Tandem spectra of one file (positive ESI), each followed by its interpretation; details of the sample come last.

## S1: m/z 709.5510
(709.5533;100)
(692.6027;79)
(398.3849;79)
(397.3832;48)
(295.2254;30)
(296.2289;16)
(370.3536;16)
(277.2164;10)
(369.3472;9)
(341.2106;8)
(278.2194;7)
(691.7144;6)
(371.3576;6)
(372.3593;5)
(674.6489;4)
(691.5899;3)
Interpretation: Ion formula C47H74NaO3+; adduct and structure open. Another ion of the same compound would help confirm this. RT 9.7 min.

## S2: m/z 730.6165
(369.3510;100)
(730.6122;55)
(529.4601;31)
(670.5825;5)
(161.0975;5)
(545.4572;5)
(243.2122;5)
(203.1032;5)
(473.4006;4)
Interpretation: Probably CE 22:6;O, C49H76O3, as [M+NH4]+. RT 9.8 min.
Peak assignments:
  243.2122 C18H27+
  369.3510 C27H45+
  473.4006 C31H53O3+
  529.4601 C35H61O3+
  730.6122 C49H80NO3+ (precursor)

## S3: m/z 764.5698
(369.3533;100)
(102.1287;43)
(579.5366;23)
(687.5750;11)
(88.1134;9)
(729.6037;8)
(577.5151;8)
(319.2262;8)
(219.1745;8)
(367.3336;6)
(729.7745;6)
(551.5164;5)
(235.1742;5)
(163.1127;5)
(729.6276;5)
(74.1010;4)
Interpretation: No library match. No formula scored well. Fragments with one fitting formula: 163.1127 C11H15O+, 102.1287 C6H16N+. RT 9.8 min.

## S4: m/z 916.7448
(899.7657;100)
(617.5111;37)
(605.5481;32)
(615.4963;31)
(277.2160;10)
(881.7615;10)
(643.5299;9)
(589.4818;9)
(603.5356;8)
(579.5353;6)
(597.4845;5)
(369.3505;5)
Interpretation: Ion formula C59H98NO6+; adduct and structure open. RT 9.8 min.
Peak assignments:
  277.2160 C18H29O2+
  369.3505 C27H45+
  579.5353 C37H71O4+
  589.4818 C37H65O5+
  603.5356 C39H71O4+
  605.5481 C39H73O4+
  615.4963 C39H67O5+
  617.5111 C39H69O5+
  643.5299 C41H71O5+

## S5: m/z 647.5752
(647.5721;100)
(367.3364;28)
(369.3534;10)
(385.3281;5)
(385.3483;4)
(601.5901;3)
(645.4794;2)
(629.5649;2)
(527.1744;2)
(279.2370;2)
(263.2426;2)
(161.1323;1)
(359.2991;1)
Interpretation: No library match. Ranked ion formulas (unconfirmed): C45H75O2+, score 0.89. Assuming C45H75O2+: main product ions: 629.5649 C45H73O+, 385.3483 C27H45O+, 369.3534 C27H45+, 367.3364 C27H43+, 161.1323 C12H17+. RT 9.8 min.

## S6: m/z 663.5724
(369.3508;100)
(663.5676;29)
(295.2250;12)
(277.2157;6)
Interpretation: Ion C45H75O3+, likely [M+H]+ of C45H74O3; structure open. RT 9.9 min.
Peak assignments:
  277.2157 C18H29O2+
  369.3508 C27H45+
  663.5676 C45H75O3+ (precursor)
Candidates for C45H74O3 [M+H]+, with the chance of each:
  14% CCCCCc1oc(CCCCCCC(=O)OC2CCC3(C)C(=CCC4C3CCC3(C)C(C(C)CCCC(C)C)CCC43)C2)c(C)c1C
  86% something else

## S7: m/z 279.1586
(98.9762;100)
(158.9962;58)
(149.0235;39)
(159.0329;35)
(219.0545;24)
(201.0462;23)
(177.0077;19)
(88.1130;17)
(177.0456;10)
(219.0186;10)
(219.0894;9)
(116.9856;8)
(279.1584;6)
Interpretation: Likely calcium adduct ion: CaC10H27N2O4+. RT 9.9 min.

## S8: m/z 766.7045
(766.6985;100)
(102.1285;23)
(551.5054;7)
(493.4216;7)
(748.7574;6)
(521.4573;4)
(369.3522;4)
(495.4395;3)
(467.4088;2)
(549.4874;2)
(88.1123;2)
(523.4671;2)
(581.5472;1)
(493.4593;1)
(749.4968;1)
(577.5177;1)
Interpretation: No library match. No formula scored well. Fragments with one fitting formula: 102.1285 C6H16N+, 88.1123 C5H14N+. RT 9.9 min.

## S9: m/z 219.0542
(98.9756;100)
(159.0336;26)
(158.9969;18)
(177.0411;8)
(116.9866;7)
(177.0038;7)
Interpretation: Reads as metal adduct ion. RT 10.0 min.

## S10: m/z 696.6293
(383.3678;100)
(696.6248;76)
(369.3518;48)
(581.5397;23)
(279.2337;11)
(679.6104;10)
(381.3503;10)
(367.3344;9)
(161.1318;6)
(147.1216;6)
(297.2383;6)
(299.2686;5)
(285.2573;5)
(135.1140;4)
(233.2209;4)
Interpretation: Ion C46H82NO3+, likely [M+NH4]+ of C46H78O3; structure open. RT 10.0 min.
Peak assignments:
  161.1318 C12H17+
  279.2337 C18H31O2+
  285.2573 C21H33+
  367.3344 C27H43+
  369.3518 C27H45+
  381.3503 C28H45+
  383.3678 C28H47+
  696.6248 C46H82NO3+ (precursor)
Candidates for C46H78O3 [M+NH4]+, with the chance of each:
  5% CCCCCC=CC=CC(O)CCCCCCCC(=O)OC1CCC2(C)C(=CCC3C2CCC2(C)C(C(C)CCC(C)C(C)C)CCC32)C1 (in silico)
  4% CCCCCC(O)C=CC=CCCCCCCCC(=O)OC1CCC2(C)C(=CCC3C2CCC2(C)C(C(C)CCC(C)C(C)C)CCC32)C1 (in silico)
  3% CCCCCC1OC1CC=CCCCCCCCC(=O)OC1CCC2(C)C(=CCC3C2CCC2(C)C(C(C)CCC(C)C(C)C)CCC32)C1 (in silico)
  88% something else

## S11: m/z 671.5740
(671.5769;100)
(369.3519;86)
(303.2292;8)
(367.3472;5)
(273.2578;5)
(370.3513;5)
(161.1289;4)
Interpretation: Tentatively the lipid CE 20:5 (C47H74O2, [M+H]+). RT 10.1 min.
Peak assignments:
  273.2578 C20H33+
  369.3519 C27H45+
  671.5769 C47H75O2+ (precursor)

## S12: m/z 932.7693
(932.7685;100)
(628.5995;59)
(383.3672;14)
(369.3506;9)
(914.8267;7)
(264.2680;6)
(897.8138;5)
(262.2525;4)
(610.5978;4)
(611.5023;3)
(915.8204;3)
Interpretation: Tentative composition C60H102NO6+. RT 10.1 min.
Peak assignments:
  262.2525 C18H32N+
  264.2680 C18H34N+
  369.3506 C27H45+
  383.3672 C28H47+
  611.5023 C40H67O4+
  932.7685 C60H102NO6+ (precursor)

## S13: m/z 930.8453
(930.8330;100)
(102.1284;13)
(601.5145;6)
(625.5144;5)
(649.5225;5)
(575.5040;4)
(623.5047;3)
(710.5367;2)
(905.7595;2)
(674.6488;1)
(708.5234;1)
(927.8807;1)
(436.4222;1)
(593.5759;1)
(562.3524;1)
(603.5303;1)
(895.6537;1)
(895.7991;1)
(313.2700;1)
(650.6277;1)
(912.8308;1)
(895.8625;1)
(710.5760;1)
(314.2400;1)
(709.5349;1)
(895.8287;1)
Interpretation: Tentative composition C59H112NO6+. RT 10.2 min.

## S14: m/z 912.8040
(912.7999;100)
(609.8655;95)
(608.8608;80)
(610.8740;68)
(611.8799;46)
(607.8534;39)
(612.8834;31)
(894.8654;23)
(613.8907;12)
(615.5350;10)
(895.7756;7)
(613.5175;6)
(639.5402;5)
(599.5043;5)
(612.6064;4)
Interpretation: Tentative composition C58H106NO6+. Some main peaks are unassigned, so the spectrum may be mixed. RT 10.4 min.

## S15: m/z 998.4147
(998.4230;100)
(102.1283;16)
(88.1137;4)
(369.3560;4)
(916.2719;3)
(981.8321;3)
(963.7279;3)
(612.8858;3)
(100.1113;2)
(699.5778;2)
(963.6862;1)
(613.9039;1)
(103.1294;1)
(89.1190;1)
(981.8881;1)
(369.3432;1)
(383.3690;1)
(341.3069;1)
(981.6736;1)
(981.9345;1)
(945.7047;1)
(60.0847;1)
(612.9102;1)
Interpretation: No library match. No formula scored well. Fragments with one fitting formula: 102.1283 C6H16N+, 100.1113 C6H14N+. RT 10.5 min.

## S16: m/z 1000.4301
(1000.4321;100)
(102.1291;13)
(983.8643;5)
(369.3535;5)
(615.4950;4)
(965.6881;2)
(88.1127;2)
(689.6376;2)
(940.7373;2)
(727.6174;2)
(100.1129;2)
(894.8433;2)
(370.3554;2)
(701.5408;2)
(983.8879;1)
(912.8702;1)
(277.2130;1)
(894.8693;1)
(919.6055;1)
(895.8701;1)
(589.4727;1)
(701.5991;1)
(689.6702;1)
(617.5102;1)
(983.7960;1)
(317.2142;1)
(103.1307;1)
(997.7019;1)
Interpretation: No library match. No formula scored well. Fragments with one fitting formula: 100.1129 C6H14N+, 88.1127 C5H14N+. RT 10.5 min.

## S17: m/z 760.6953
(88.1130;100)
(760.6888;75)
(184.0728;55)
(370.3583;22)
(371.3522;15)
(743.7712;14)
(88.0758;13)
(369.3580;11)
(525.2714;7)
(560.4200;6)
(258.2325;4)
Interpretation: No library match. No formula scored well. Fragments with one fitting formula: 88.1130 C5H14N+, 88.0758 C4H10NO+. RT 10.6 min.

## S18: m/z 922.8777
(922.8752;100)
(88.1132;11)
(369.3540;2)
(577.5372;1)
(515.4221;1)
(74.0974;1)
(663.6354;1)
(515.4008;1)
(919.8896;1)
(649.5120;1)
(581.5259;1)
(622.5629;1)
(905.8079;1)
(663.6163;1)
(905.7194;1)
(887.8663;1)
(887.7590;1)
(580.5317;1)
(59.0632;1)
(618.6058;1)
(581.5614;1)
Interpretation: Tentative composition C58H116NO6+. RT 10.9 min.
Peak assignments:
  369.3540 C27H45+
  580.5317 C36H70NO4+
  922.8752 C58H116NO6+ (precursor)

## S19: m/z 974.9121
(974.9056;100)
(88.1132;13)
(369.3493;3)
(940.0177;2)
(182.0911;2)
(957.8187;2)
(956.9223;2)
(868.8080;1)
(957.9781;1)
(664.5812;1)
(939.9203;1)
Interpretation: Tentative composition C62H120NO6+. This scan alone may not settle the call. RT 10.9 min.

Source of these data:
Sample origin: Rattus norvegicus
This injection: genotype: low capacity runner; feeding state: Fast; time: 52 weeks of diet; material: plasma; method: reversed phase LC-QTOF; treatment: caloric restriction 40%
Project: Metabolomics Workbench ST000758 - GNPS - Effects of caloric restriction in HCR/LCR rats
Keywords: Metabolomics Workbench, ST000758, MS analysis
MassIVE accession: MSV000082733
